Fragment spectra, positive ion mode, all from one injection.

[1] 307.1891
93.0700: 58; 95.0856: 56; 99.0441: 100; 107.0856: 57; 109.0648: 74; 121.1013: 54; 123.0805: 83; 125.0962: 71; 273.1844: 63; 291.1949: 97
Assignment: Best ion formula, uncertain: C18H27O4+. Retention 3.3 min.

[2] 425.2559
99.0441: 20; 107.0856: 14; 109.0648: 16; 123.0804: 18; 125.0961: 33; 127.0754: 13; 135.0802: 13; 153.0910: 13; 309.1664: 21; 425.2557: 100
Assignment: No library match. Formula: undetermined. By mass alone: 107.0856 C8H11+. Retention 3.1 min.

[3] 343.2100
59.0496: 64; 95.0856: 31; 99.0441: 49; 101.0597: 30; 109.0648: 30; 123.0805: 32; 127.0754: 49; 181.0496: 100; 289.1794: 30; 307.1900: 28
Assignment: Ion C18H31O6+, likely [M+H]+ of C18H30O6; structure open. Retention 3.1 min.

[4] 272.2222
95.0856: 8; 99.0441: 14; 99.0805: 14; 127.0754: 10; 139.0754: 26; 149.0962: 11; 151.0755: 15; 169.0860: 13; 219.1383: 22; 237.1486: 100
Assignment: Ion C15H30NO3+, likely [M+NH4]+ of C15H26O3; structure open. Much of the strong signal is not assigned to this ion. Retention 3.1 min.

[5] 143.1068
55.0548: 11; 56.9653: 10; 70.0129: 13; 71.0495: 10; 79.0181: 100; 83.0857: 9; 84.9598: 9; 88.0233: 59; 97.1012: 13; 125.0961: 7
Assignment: Ion C8H15O2+, likely [M+H]+ of C8H14O2; structure open. Much of the strong signal is not assigned to this ion. Retention 3.0 min.

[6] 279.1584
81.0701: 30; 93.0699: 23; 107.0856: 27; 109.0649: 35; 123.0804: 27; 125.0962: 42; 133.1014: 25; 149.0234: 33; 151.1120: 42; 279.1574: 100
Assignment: Best ion formula, uncertain: C14H24NaO4+. This ion alone may not settle the call. Retention 3.1 min.

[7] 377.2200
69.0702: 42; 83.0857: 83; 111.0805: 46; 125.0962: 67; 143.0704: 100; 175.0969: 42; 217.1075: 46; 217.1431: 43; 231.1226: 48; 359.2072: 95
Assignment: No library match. Ranked ion formulas (unconfirmed): C19H29N4O4+ (100% of fragment height). By mass alone: 83.0857 C6H11+, 69.0702 C5H9+. Retention 3.3 min.

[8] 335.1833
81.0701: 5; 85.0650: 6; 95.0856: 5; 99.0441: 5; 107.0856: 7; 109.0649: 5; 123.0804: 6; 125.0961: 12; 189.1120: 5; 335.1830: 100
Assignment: Ion C17H28NaO5+, likely [M+Na]+ of C17H28O5; structure open. This ion alone may not settle the call. Retention 3.3 min.

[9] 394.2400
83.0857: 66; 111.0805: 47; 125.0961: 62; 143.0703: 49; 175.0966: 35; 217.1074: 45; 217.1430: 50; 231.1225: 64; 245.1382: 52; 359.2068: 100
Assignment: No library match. Formula: undetermined. By mass alone: 83.0857 C6H11+. Retention 3.3 min.

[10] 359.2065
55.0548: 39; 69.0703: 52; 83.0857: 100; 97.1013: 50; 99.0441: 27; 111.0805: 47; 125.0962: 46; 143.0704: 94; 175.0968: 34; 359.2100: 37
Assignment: Ion C18H31O7+, likely [M+H]+ of C18H30O7; structure open. Retention 3.3 min.
Structure candidates for C18H30O7 [M+H]+, most likely first: 9-[(8-carboxyoctanoyl)oxy]-9-oxononanoic acid, O=C(O)CCCCCCCC(=O)OC(=O)CCCCCCCC(=O)O (13%); something else (87%)

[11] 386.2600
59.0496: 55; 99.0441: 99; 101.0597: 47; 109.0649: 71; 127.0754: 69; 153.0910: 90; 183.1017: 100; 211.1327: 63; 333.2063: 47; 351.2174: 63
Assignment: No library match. Formula: undetermined. By mass alone: 59.0496 C3H7O+. Retention 3.2 min.

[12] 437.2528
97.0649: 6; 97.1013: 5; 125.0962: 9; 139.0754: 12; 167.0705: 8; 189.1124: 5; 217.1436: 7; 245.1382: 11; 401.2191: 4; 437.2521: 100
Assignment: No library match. Ranked ion formulas (unconfirmed): C24H37O7+ (91% of fragment height). By mass alone: 97.1013 C7H13+. Retention 3.2 min.

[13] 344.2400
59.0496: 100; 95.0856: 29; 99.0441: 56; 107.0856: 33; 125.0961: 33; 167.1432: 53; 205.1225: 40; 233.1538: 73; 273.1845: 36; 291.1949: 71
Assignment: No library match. Formula: undetermined. By mass alone: 107.0856 C8H11+, 95.0856 C7H11+, 59.0496 C3H7O+. Retention 3.2 min.

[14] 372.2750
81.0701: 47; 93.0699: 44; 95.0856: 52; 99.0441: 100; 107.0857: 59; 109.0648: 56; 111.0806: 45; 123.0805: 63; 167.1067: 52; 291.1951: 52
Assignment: Ion C20H38NO5+, likely [M+NH4]+ of C20H34O5; structure open. Retention 3.2 min.

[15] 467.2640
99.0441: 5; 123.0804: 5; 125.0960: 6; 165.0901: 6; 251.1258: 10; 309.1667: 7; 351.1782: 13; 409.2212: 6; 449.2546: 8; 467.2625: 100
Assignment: Best ion formula, uncertain: C23H40NaO8+. This scan alone may not settle the call. Retention 3.2 min.

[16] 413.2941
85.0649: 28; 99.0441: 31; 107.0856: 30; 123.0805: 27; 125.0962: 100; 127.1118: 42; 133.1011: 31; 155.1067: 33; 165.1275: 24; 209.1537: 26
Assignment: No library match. Formula: undetermined. By mass alone: 107.0856 C8H11+, 85.0649 C5H9O+. Retention 3.1 min.

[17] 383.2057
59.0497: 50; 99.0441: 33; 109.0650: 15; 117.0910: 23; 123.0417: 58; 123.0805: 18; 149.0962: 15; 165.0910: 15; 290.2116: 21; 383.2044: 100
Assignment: Best ion formula, uncertain: C18H32NaO7+. The call may need more than this one scan. Retention 3.2 min.
Structure candidates for C18H32O7 [M+Na]+, most likely first: Tributyl citrate, CCCCOC(=O)CC(O)(CC(=O)OCCCC)C(=O)OCCCC (43%); something else (57%)

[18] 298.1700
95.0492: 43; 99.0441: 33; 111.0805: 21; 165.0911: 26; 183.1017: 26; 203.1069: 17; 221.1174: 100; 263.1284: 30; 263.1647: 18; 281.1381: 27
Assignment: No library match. Formula: undetermined. Retention 3.3 min.

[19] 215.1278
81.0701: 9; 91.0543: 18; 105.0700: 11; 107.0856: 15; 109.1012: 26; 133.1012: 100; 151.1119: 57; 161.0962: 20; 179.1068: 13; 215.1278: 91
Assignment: A weak lead: FA 11:2;O2, C11H18O4, [M+H]+. Retention 3.1 min.

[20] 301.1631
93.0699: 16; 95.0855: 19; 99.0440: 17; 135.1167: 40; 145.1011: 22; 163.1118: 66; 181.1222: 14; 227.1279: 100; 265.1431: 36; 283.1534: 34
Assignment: Best ion formula, uncertain: C15H25O6+. This ion alone may not settle the call. Retention 3.1 min.

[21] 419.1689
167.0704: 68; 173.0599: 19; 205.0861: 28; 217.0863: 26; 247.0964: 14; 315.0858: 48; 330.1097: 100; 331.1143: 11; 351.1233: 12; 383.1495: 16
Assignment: [M+H]+ of C22H26O8; probably syringaresinol, COc1cc(C2OCC3C(c4cc(OC)c(O)c(OC)c4)OCC23)cc(OC)c1O or a near isomer. Retention 3.3 min.
Structure candidates for C22H26O8 [M+H]+, most likely first: syringaresinol, COc1cc(C2OCC3C(c4cc(OC)c(O)c(OC)c4)OCC23)cc(OC)c1O (32%); something else (68%)

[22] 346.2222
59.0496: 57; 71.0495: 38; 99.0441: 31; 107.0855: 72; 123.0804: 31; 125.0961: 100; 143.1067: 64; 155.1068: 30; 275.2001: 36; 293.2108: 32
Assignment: Ion C17H32NO6+, likely [M+NH4]+ of C17H28O6; structure open. Retention 3.0 min.

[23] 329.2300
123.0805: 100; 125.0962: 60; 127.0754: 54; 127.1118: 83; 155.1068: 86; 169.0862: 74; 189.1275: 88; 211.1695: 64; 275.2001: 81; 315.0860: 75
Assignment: Ion C18H33O5+, likely [M+H]+ of C18H32O5; structure open. Retention 3.3 min.

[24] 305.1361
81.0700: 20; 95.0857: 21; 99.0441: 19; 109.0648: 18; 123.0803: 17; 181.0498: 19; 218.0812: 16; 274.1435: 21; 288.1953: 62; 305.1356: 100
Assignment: Ion C15H22NaO5+, likely [M+Na]+ of C15H22O5; structure open. Retention 3.1 min.

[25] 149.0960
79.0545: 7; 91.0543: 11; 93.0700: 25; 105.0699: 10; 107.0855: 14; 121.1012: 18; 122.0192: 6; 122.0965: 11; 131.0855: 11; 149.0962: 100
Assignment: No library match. Ranked ion formulas (unconfirmed): C10H13O+ (75% of fragment height). Losses from the precursor: H2O to 131.0855, C2H2O to 107.0855. By mass alone: 131.0855 C10H11+, 107.0855 C8H11+, 93.0700 C7H9+. Retention 3.3 min.

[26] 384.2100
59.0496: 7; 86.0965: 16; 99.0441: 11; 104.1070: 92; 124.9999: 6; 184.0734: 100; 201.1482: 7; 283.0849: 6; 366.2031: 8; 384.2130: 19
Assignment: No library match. Formula: undetermined. By mass alone: 104.1070 C5H14NO+, 86.0965 C5H12N+, 59.0496 C3H7O+. Retention 3.1 min.

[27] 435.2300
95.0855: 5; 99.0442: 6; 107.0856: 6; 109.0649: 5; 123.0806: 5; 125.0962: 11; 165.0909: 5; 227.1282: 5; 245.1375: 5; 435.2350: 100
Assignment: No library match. Formula: undetermined. By mass alone: 107.0856 C8H11+, 95.0855 C7H11+. Retention 3.3 min.

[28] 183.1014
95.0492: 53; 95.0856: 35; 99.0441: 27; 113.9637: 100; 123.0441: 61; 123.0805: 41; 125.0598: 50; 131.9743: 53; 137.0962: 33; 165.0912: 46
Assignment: Ion C10H15O3+, likely [M+H]+ of C10H14O3; structure open. Retention 3.3 min.

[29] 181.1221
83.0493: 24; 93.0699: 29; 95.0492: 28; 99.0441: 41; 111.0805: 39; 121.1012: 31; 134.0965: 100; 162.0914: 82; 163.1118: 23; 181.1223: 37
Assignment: Composition C11H17O2+; not identified further. Retention 3.0 min.

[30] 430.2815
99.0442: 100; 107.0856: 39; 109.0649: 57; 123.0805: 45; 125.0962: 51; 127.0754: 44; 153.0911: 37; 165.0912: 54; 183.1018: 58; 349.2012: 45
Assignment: Ion C22H40NO7+, likely [M+NH4]+ of C22H36O7; structure open. This scan alone may not settle the call. Retention 3.3 min.

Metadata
Organism or sample type: Homo sapiens
Acquired on: Q Exactive
Study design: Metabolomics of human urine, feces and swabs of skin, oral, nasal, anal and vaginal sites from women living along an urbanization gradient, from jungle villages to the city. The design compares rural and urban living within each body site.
This injection: clinical group: healthy; method: C18 positive ESI, Q Exactive; material: oral cavity; extract: ethanol-water (9:1)
Title: Amerindians UrbanizationGradient
Keywords: feces, urine, skin, urban
MassIVE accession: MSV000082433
